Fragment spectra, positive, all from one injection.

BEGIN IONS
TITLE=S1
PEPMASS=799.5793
453.221 12
394.189 13
393.210 17 C18H33O9+
392.303 14
392.206 14
391.206 14
374.271 23
373.268 78
357.259 18
356.269 33
355.262 100 C24H35O2+
346.212 11
133.090 13
115.053 11 C9H7+
END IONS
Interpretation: Ion formula probably C48H79O9+. This ion alone may not settle the call. Estimated probability 0.81. Retention 992 s.

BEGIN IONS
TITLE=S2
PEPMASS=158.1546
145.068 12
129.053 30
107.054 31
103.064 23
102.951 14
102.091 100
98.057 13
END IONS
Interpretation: C9H20NO+; most likely C9H19NO as [M+H]+. No structure assigned. Some main peaks are unassigned, so the spectrum may be mixed. Retention 982 s.

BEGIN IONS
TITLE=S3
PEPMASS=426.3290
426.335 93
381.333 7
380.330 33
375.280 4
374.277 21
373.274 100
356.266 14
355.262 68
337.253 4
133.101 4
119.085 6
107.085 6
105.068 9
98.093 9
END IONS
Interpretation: Small ions: 119.085 C9H11+, 107.085 C8H11+. Formula: undetermined. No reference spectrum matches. Retention 980 s.

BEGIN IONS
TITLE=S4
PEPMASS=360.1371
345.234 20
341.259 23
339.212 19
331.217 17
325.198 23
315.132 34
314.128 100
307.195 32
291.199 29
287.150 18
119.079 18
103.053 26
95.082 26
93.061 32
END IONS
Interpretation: Losses from the precursor: CH2O2 to 314.128. Small ions: 119.079 C4H11N2O2+. Formula: undetermined. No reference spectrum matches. Retention 944 s.

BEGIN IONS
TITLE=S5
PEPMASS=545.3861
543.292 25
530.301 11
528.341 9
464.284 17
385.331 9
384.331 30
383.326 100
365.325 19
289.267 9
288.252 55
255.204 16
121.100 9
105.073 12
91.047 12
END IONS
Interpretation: Ion formula probably C33H53O6+. Retention 965 s.

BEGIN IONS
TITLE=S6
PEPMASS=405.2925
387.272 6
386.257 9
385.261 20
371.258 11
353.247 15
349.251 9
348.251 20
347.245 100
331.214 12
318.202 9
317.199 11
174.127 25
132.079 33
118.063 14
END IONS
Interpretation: Small ions: 174.127 C12H16N+. Formula: undetermined. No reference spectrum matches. Retention 977 s.

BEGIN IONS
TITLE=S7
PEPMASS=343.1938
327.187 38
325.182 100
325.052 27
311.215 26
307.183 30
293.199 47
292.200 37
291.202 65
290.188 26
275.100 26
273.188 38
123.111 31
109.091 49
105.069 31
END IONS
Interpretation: Formula: undetermined. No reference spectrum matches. Retention 950 s.

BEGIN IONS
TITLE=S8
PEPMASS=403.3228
386.303 24
385.307 100 C26H41O2+ (loss of H2O)
368.298 8
367.302 10
349.282 13
281.215 6
275.198 6 C18H27O2+ (loss of C8H16O)
133.090 4
121.101 7 C9H13+
111.077 5
109.096 6
107.082 6
105.068 5
95.082 11
END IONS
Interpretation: C26H43O3+; most likely C26H42O3 as [M+H]+. No structure assigned. Estimated probability 0.82. Retention 960 s.

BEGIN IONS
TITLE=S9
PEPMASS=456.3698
404.323 11
403.319 38 C26H43O3+ (loss of 2 H2O + NH3)
386.314 28
385.310 100 C26H41O2+ (loss of H9NO3)
368.300 5
367.297 13 C26H39O+ (loss of H11NO4)
349.284 5
323.275 5
119.082 4
107.087 5
105.069 4 C8H9+
END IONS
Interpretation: Likely CC(CCC(O)CCO)C1CCC2C3C(O)CC4CC(O)CCC4(C)C3CC(O)C12C or a close isomer (C26H46O5, [M+NH4]+). Class: Steroids and steroid derivatives. Estimated probability 0.84. Retention 959 s.
Structure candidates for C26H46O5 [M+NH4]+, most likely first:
CC(O)C(O)CCC(C)C1CCC2C3C(O)CC4CC(O)CCC4(C)C3CC(O)C12C: 0.25
CC(CCC(O)CCO)C1CCC2C3C(O)CC4CC(O)CCC4(C)C3CC(O)C12C: 0.22
CC(CC(O)CCCO)C1CCC2C3C(O)CC4CC(O)CCC4(C)C3CC(O)C12C: 0.03
none of these: 0.50

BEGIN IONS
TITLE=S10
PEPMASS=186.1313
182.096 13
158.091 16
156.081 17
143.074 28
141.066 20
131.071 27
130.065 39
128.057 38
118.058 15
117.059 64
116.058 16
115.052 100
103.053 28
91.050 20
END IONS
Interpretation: Formula: undetermined. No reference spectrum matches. Retention 943 s.

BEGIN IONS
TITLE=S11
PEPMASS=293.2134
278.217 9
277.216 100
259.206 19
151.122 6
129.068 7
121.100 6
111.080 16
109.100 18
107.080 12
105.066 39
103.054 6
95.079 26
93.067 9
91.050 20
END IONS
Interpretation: Ion formula probably C18H29O3+. Retention 1013 s.

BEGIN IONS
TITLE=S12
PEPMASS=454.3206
416.304 6
374.274 7
373.272 41 C24H37O3+ (loss of CH7NO3)
372.265 3
357.268 5
356.269 24
355.264 100 C24H35O2+ (loss of CH9NO4)
354.278 18 C24H36NO+ (loss of CH8O5)
353.147 3
337.251 7 C24H33O+ (loss of CH11NO5)
119.085 5 C9H11+
107.085 4
105.070 6 C8H9+
101.057 3
END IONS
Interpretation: Ion formula probably C25H44NO6+. Estimated probability 0.51. Retention 1014 s.

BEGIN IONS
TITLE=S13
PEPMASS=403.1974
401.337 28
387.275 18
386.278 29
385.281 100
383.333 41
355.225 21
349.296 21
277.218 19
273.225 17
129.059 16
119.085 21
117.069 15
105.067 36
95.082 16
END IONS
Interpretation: Small ions: 119.085 C9H11+. Formula: undetermined. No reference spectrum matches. Retention 968 s.

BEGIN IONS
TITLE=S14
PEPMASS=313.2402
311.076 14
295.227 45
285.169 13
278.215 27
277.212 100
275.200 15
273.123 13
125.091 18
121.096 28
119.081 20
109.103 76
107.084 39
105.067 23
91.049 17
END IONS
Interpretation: Ion formula probably C18H33O4+. Some main peaks are unassigned, so the spectrum may be mixed. Retention 935 s.

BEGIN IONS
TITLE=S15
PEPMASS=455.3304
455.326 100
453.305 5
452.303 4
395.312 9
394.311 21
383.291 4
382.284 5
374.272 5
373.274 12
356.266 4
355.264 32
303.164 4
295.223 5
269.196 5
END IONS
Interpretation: Tentative formulas, best first: C28H43N2O3+ 0.14. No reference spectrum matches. Retention 1022 s.

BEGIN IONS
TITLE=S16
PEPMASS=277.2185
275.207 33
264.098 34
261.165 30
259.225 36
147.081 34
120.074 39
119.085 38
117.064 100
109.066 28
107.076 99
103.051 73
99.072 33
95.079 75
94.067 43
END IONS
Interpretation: Small ions: 109.066 C7H9O+. Formula: undetermined. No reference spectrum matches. Retention 1015 s.

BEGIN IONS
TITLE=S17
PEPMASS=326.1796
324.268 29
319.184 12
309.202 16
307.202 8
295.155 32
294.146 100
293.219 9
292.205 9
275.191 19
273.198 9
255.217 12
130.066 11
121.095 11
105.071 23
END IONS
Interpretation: Small ions: 121.095 C4H13N2O2+. Tentative formulas, best first: C20H24NO3+ 0.09. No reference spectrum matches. Retention 1004 s.

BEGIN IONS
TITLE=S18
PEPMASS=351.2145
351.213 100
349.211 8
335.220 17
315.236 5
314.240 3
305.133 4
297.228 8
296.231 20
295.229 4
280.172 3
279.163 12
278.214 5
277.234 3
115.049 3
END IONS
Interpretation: Losses from the precursor: HCl to 315.236. Formula: undetermined. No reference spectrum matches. Retention 969 s.

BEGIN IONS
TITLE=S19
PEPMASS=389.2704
389.265 11 C24H37O4+ precursor
387.244 9
372.256 21
371.255 86 C24H35O3+ (loss of H2O)
356.184 4
354.251 31
353.248 100 C24H33O2+ (loss of 2 H2O)
339.173 4
336.237 6
335.233 13 C24H31O+ (loss of 3 H2O)
317.224 4
311.200 4 C21H27O2+ (loss of C3H10O2)
105.071 5
91.048 4
END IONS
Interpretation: C24H37O4+; most likely C24H36O4 as [M+H]+. No structure assigned. Class: Steroids and steroid derivatives. Estimated probability 0.77. Retention 950 s.

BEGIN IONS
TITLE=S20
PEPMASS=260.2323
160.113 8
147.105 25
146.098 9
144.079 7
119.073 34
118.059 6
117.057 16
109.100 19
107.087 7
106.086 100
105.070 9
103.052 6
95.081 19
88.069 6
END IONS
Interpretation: Small ions: 106.086 C4H12NO2+. Formula: undetermined. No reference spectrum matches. Retention 967 s.

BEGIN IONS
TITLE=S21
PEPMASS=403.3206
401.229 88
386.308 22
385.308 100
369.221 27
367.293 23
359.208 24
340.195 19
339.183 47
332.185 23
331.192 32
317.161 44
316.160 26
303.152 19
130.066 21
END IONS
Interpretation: Losses from the precursor: H2O to 385.308, 2 H2O to 367.293. Formula: undetermined. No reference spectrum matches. Retention 939 s.

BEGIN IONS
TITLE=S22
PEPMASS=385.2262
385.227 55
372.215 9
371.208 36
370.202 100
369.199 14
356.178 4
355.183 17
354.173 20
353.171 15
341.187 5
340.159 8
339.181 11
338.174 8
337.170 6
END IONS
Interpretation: Losses from the precursor: C2H6O to 339.181. Tentative formulas, best first: C21H29N4O3+ 0.11. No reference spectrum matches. Retention 941 s.

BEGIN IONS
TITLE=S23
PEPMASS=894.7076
879.667 48
567.178 44
566.143 44
522.282 100
492.164 44
464.280 74
460.322 54
457.362 50 C30H49O3+
456.360 82 C33H46N+
397.268 47
386.292 48
381.237 47 C25H33O3+
343.298 98 C24H39O+
335.135 44
END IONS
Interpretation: The ion is C52H96NO10+. This ion alone may not settle the call. Estimated probability 0.96. Retention 960 s.

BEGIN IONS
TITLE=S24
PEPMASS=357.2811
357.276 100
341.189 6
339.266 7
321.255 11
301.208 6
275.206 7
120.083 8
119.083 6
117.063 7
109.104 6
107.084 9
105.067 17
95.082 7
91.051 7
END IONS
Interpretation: Losses from the precursor: H2O to 339.266, 2 H2O to 321.255. Formula: undetermined. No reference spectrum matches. Retention 1023 s.

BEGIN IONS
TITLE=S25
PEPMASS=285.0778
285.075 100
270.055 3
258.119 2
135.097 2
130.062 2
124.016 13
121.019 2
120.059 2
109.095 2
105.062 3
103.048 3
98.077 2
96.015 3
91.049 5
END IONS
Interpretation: Small ions: 103.048 C3H7N2O2+. Formula: undetermined. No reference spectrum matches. Retention 1030 s.

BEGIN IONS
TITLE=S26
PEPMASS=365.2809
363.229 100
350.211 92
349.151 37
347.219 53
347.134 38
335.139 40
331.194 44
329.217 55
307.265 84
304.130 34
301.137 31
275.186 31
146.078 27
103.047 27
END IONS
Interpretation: Ion formula probably C19H38N2NaO3+. This ion alone may not settle the call. Some main peaks are unassigned, so the spectrum may be mixed. Retention 963 s.

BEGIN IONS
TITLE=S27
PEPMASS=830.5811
814.554 10
502.309 12
429.259 19
426.310 16
425.307 73 C21H45O8+
424.304 100 C24H42NO5+
390.271 38
389.269 58 C24H37O4+
373.271 11 C24H37O3+
372.261 37
371.255 81 C24H35O3+
355.250 10
354.249 39
353.248 79
END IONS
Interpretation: Likely 7-Ketodeoxycholic acid, CC(CCC(=O)O)C1CCC2C3C(=O)CC4CC(O)CCC4(C)C3CC(O)C12C or a close isomer (C24H38O5, [2M+NH4]+). This ion alone may not settle the call. Estimated probability 0.78. Retention 951 s.

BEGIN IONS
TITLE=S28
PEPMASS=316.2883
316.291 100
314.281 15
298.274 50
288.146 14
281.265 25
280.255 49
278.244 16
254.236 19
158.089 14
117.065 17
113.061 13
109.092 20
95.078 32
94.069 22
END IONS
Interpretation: Losses from the precursor: H2O to 298.274. Formula: undetermined. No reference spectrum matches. Retention 1019 s.

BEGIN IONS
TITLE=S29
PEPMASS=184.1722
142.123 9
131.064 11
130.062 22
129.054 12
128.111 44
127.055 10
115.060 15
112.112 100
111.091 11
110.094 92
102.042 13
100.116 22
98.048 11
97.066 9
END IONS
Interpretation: Small ions: 97.066 C6H9O+. Formula: undetermined. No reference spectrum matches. Retention 936 s.

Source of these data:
Instrument: micrOTOF-Q II
Preparation in this study: Cultivation in A1 liquid medium, ethyl acetate extraction, LC-MS on micrOTOF-Q II.
This injection: run type: medium control; extract: ethyl acetate; medium: A1 liquid medium; material: bacterial culture extract; method: micrOTOF-Q II
Data set: Marine Bacteria from Sao / Brazil
